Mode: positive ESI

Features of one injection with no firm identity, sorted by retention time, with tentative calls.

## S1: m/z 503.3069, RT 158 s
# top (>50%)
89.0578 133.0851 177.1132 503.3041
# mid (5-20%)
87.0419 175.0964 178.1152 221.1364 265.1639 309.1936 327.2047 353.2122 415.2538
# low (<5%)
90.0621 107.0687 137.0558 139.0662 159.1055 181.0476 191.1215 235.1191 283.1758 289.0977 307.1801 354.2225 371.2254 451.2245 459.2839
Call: The ion is C22H47O12+. A better scan would help confirm this.

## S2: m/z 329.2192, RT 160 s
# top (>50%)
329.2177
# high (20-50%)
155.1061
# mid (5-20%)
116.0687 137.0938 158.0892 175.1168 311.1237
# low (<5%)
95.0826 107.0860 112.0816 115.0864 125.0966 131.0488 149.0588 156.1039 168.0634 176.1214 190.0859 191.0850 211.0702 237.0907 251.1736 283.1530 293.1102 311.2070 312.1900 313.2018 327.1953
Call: The ion is C15H29N4O4+. A better scan would help confirm this. Confidence 0.95.
Peaks: m/z 107.0860 C8H11+; m/z 115.0864 C5H11N2O+; m/z 125.0966 C8H13O+; m/z 131.0488 C9H7O+ (loss of C6H22N4O3); m/z 137.0938 C7H11N3+•; m/z 149.0588 C9H9O2+ (loss of C6H20N4O2); m/z 155.1061 C9H15O2+ (loss of C6H14N4O2); m/z 168.0634 C6H8N4O2+•; m/z 283.1530 C13H21N3O4+•; m/z 311.2070 C15H27N4O3+ (loss of H2O); m/z 329.2177 precursor

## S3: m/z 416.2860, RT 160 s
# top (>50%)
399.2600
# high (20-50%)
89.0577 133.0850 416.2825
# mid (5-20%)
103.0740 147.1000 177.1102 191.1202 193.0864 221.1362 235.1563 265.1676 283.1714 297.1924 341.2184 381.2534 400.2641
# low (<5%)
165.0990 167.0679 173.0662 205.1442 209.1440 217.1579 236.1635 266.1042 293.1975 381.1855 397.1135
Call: Best ion formula, uncertain: C18H42NO9+. Another ion of the same compound would help confirm this.

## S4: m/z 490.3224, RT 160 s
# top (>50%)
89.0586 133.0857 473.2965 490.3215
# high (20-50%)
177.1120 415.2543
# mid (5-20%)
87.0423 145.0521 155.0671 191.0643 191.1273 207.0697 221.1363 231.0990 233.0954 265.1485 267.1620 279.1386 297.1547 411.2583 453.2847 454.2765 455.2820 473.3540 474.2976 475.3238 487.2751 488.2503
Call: Ion C21H48NO11+, likely [M+NH4]+ of C21H44O11; structure open. A better scan would help confirm this. Confidence 0.91.
Structure candidates for C21H44O11 [M+NH4]+, most likely first: COCCOCCOCCOCCOCCOCCOCCOCCOCCOCCO, p=18%; CC(O)COCCOCCOCCOCCOCCOCCOCCOCCOCCO, p=15%; OCCCOCCOCCOCCOCCOCCOCCOCCOCCOCCO (in silico), p=5%; not listed, p=62%
Peaks: m/z 89.0586 C4H9O2+; m/z 133.0857 C6H13O3+; m/z 191.1273 C9H19O4+; m/z 411.2583 C19H39O9+ (loss of C2H9NO2); m/z 415.2543 C18H39O10+ (loss of C3H9NO); m/z 473.2965 C21H45O11+ (loss of NH3); m/z 490.3215 precursor

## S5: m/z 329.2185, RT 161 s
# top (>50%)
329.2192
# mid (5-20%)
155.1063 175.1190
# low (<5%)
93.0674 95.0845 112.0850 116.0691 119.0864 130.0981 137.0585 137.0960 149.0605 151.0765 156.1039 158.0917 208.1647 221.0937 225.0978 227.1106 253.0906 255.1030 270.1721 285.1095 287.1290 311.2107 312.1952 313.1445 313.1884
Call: Best ion formula, uncertain: C15H29N4O4+. A better scan would help confirm this. Confidence 0.88.
Peaks: m/z 95.0845 C7H11+; m/z 130.0981 C5H12N3O+ (loss of C10H17NO3); m/z 137.0960 C9H13O+ (loss of C6H16N4O3); m/z 155.1063 C9H15O2+ (loss of C6H14N4O2); m/z 158.0917 C6H12N3O2+ (loss of C9H17NO2); m/z 175.1190 C6H15N4O2+ (loss of C9H14O2); m/z 208.1647 C8H22N3O3+ (loss of C7H7NO); m/z 329.2192 precursor

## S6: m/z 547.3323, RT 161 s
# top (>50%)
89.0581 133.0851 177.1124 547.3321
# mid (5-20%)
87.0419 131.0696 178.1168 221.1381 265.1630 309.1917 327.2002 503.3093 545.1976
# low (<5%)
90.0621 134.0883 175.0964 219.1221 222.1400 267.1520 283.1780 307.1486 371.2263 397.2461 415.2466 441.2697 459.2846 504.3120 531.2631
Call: Likely dodecaethylene glycol, OCCOCCOCCOCCOCCOCCOCCOCCOCCOCCOCCOCCO (C24H50O13, [M+H]+). Class: Organooxygen compounds. Confidence 0.70.
Structure candidates for C24H50O13 [M+H]+, most likely first: dodecaethylene glycol, OCCOCCOCCOCCOCCOCCOCCOCCOCCOCCOCCOCCO, p=70%; not listed, p=30%
Peaks: m/z 131.0696 C6H11O3+; m/z 133.0851 C6H13O3+; m/z 219.1221 C10H19O5+; m/z 221.1381 C10H21O5+; m/z 327.2002 C14H31O8+; m/z 547.3321 precursor

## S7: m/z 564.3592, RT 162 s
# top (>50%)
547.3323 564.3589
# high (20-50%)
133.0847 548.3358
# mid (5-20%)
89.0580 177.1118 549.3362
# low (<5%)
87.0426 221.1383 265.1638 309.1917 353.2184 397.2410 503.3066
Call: Likely dodecaethylene glycol, OCCOCCOCCOCCOCCOCCOCCOCCOCCOCCOCCOCCO (C24H50O13, [M+NH4]+). A better scan would help confirm this. Confidence 0.78.
Structure candidates for C24H50O13 [M+NH4]+, most likely first: dodecaethylene glycol, OCCOCCOCCOCCOCCOCCOCCOCCOCCOCCOCCOCCO, p=78%; COC(COCCOCCOCCOCCOCCOCCOCCOCCOCCOCCO)OC, p=4%; not listed, p=18%
Peaks: m/z 133.0847 C6H13O3+; m/z 221.1383 C10H21O5+; m/z 265.1638 C12H25O6+; m/z 547.3323 C24H51O13+ (loss of NH3); m/z 564.3589 precursor

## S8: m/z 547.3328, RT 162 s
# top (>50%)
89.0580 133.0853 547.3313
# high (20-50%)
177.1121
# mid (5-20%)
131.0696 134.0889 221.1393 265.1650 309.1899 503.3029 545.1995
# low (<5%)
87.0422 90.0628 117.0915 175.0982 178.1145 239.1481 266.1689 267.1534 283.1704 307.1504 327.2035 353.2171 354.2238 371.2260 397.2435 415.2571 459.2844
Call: Tentatively dodecaethylene glycol, OCCOCCOCCOCCOCCOCCOCCOCCOCCOCCOCCOCCO (C24H50O13, [M+H]+). A better scan would help confirm this. Confidence 0.63.
Structure candidates for C24H50O13 [M+H]+, most likely first: dodecaethylene glycol, OCCOCCOCCOCCOCCOCCOCCOCCOCCOCCOCCOCCO, p=63%; not listed, p=37%
Peaks: m/z 131.0696 C6H11O3+; m/z 133.0853 C6H13O3+; m/z 265.1650 C12H25O6+; m/z 309.1899 C14H29O7+; m/z 353.2171 C16H33O8+ (loss of C8H18O5); m/z 547.3313 precursor

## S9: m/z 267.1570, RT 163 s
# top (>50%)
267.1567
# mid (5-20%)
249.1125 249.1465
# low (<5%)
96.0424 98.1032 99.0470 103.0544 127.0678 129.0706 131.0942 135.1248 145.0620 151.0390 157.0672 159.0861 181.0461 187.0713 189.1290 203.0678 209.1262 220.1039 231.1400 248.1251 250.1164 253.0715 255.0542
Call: The ion is C13H24NaO4+.

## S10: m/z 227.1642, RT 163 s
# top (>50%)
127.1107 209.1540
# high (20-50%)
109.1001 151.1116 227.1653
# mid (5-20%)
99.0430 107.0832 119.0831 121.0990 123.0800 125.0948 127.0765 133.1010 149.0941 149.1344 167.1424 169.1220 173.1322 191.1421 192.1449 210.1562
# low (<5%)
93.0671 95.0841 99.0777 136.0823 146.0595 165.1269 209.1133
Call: Ion C13H23O3+, likely [M+H]+ of C13H22O3; structure open. A better scan would help confirm this. Confidence 0.90.
Peaks: m/z 99.0430 C5H7O2+ (loss of C8H16O); m/z 109.1001 C8H13+ (loss of C5H10O3); m/z 123.0800 C8H11O+ (loss of C5H12O2); m/z 127.1107 C8H15O+ (loss of C5H8O2); m/z 133.1010 C10H13+ (loss of C3H10O3); m/z 151.1116 C10H15O+ (loss of C3H8O2); m/z 165.1269 C11H17O+ (loss of C2H6O2); m/z 167.1424 C11H19O+ (loss of C2H4O2); m/z 169.1220 C10H17O2+ (loss of C3H6O); m/z 173.1322 C13H17+ (loss of 3 H2O); m/z 191.1421 C13H19O+ (loss of 2 H2O); m/z 209.1540 C13H21O2+ (loss of H2O); m/z 227.1653 precursor

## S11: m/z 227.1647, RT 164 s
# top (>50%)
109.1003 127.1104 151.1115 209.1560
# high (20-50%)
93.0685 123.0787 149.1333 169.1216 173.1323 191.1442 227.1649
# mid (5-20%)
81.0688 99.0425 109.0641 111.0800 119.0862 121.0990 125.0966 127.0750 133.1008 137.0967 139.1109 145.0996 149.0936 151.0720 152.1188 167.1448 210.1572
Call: The ion is C13H23O3+. A better scan would help confirm this.

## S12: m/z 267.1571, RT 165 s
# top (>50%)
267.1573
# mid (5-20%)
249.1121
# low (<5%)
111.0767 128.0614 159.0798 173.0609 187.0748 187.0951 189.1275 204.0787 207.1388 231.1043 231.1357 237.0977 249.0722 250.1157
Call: Best ion formula, uncertain: C13H24NaO4+. A better scan would help confirm this.

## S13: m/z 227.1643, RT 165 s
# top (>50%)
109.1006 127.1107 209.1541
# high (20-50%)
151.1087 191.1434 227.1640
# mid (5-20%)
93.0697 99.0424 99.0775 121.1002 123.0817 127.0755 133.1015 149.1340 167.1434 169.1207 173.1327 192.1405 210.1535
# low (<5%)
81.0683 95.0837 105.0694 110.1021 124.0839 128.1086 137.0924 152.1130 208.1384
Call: Ion C13H23O3+, likely [M+H]+ of C13H22O3; structure open. A better scan would help confirm this. Confidence 0.90.
Peaks: m/z 93.0697 C7H9+ (loss of C6H14O3); m/z 105.0694 C8H9+ (loss of C5H14O3); m/z 109.1006 C8H13+ (loss of C5H10O3); m/z 121.1002 C9H13+ (loss of C4H10O3); m/z 127.0755 C7H11O2+ (loss of C6H12O); m/z 127.1107 C8H15O+ (loss of C5H8O2); m/z 133.1015 C10H13+ (loss of C3H10O3); m/z 167.1434 C11H19O+ (loss of C2H4O2); m/z 173.1327 C13H17+ (loss of 3 H2O); m/z 191.1434 C13H19O+ (loss of 2 H2O); m/z 209.1541 C13H21O2+ (loss of H2O); m/z 227.1640 precursor

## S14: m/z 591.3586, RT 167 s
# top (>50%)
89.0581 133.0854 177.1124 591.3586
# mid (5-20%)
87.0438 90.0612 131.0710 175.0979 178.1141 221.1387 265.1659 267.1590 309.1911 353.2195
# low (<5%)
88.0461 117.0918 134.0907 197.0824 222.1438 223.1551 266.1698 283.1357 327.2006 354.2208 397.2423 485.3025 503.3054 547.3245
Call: Likely HO-PEG13-OH, OCCOCCOCCOCCOCCOCCOCCOCCOCCOCCOCCOCCOCCO (C26H54O14, [M+H]+). A better scan would help confirm this. Confidence 0.78.
Structure candidates for C26H54O14 [M+H]+, most likely first: HO-PEG13-OH, OCCOCCOCCOCCOCCOCCOCCOCCOCCOCCOCCOCCOCCO, p=78%; not listed, p=22%
Peaks: m/z 87.0438 C4H7O2+; m/z 117.0918 C6H13O2+; m/z 131.0710 C6H11O3+; m/z 133.0854 C6H13O3+; m/z 221.1387 C10H21O5+; m/z 267.1590 C15H23O4+; m/z 309.1911 C14H29O7+; m/z 327.2006 C14H31O8+; m/z 397.2423 C18H37O9+ (loss of C8H18O5); m/z 503.3054 C22H47O12+ (loss of C4H8O2); m/z 591.3586 precursor

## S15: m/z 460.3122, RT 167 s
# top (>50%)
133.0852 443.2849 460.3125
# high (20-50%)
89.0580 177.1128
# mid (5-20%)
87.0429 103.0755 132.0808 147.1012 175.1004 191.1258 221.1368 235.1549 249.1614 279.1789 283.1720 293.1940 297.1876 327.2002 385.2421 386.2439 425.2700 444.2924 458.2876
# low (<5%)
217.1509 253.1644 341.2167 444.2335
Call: Best ion formula, uncertain: C20H46NO10+. This spectrum alone may not be enough to confirm it. Confidence 0.54.
Peaks: m/z 103.0755 C5H11O2+; m/z 133.0852 C6H13O3+; m/z 147.1012 C7H15O3+; m/z 253.1644 C11H25O6+; m/z 327.2002 C14H31O8+ (loss of C6H15NO2); m/z 341.2167 C15H33O8+ (loss of C5H13NO2); m/z 385.2421 C17H37O9+ (loss of C3H9NO); m/z 443.2849 C20H43O10+ (loss of NH3); m/z 460.3125 precursor

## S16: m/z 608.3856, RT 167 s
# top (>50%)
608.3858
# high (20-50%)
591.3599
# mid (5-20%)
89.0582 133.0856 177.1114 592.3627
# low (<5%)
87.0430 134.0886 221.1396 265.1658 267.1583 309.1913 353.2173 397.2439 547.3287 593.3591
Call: Likely HO-PEG13-OH, OCCOCCOCCOCCOCCOCCOCCOCCOCCOCCOCCOCCOCCO (C26H54O14, [M+NH4]+). Confidence 0.85.
Structure candidates for C26H54O14 [M+NH4]+, most likely first: HO-PEG13-OH, OCCOCCOCCOCCOCCOCCOCCOCCOCCOCCOCCOCCOCCO, p=85%; not listed, p=15%
Peaks: m/z 133.0856 C6H13O3+; m/z 591.3599 C26H55O14+ (loss of NH3); m/z 608.3858 precursor

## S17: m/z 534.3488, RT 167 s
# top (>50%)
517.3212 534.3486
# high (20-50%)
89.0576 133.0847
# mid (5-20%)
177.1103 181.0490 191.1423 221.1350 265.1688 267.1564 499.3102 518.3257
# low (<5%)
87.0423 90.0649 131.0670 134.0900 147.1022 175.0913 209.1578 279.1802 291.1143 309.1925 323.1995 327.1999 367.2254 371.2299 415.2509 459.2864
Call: Best ion formula, uncertain: C23H52NO12+. A better scan would help confirm this. Confidence 0.89.
Structure candidates for C23H48O12 [M+NH4]+, most likely first: COCCOCCOCCOCCOCCOCCOCCOCCOCCOCCOCCO, p=30%; OCCOCCCOCCOCCOCCOCCOCCOCCOCCOCCOCCO (in silico), p=5%; OCCCOCCOCCOCCOCCOCCOCCOCCOCCOCCOCCO, p=3%; not listed, p=62%
Peaks: m/z 133.0847 C6H13O3+; m/z 147.1022 C7H15O3+; m/z 181.0490 C9H9O4+; m/z 191.1423 C13H19O+; m/z 279.1802 C13H27O6+; m/z 327.1999 C14H31O8+; m/z 499.3102 C23H47O11+ (loss of H2O + NH3); m/z 517.3212 C23H49O12+ (loss of NH3); m/z 534.3486 precursor

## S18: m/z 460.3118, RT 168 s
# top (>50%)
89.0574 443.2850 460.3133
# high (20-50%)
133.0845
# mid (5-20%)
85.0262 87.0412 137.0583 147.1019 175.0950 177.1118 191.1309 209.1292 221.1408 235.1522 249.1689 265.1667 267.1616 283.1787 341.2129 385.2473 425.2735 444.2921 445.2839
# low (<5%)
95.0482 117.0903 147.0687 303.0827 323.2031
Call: Mass differences fit NH3 to 443.2850, H2O + NH3 to 425.2735. Small ions: 147.1019 C7H15O3+. No confident formula. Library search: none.

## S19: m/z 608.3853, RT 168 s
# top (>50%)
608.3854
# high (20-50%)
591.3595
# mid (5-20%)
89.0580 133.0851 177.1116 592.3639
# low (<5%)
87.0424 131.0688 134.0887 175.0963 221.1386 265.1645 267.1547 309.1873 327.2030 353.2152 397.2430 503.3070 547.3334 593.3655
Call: Likely HO-PEG13-OH, OCCOCCOCCOCCOCCOCCOCCOCCOCCOCCOCCOCCOCCO (C26H54O14, [M+NH4]+). Confidence 0.84.
Structure candidates for C26H54O14 [M+NH4]+, most likely first: HO-PEG13-OH, OCCOCCOCCOCCOCCOCCOCCOCCOCCOCCOCCOCCOCCO, p=84%; not listed, p=16%
Peaks: m/z 133.0851 C6H13O3+; m/z 221.1386 C10H21O5+; m/z 265.1645 C12H25O6+; m/z 591.3595 C26H55O14+ (loss of NH3); m/z 608.3854 precursor
